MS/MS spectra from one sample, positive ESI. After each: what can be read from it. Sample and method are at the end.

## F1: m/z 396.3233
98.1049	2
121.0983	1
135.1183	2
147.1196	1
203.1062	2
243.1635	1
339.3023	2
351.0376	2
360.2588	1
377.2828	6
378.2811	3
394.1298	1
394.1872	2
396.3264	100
Unknown. Elutes at 4.5 min.

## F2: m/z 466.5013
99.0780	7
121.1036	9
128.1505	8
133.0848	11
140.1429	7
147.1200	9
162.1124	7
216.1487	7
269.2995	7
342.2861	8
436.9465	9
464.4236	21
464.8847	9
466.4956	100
Fragments with one fitting formula: 162.1124 C7H16NO3+. Elutes at 8.3 min.

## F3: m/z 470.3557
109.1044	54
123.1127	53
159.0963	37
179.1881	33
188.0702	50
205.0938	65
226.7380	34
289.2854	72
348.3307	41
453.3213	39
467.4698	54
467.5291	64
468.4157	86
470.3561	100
Unassigned. Elutes at 7.8 min.

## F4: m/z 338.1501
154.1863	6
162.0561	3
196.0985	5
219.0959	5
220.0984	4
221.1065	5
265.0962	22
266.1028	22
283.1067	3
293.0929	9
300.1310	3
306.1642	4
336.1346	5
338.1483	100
Composition C19H20N3O3+; not identified further. Elutes at 2.7 min.

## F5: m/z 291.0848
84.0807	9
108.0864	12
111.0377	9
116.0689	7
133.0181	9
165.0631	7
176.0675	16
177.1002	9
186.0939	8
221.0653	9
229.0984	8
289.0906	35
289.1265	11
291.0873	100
Fragments with one fitting formula: 84.0807 C5H10N+. Often a marker: 84.0807 (lysine or pipecolate immonium); isomers are possible. Elutes at 1.9 min.

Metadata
Organism: Homo sapiens
Acquired on: maXis impact HD
Preparation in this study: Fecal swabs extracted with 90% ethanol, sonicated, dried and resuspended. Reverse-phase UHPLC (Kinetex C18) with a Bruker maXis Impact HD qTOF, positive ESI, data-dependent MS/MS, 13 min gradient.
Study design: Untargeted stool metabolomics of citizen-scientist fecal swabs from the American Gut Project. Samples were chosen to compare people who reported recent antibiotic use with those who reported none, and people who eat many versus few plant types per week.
Material: stool (fecal swab)
Extract: 90% ethanol-water
Method: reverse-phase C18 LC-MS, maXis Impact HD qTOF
Dataset: American Gut Phase 1 - Metabolomics
Tags: human, stool, fecal, metabolome
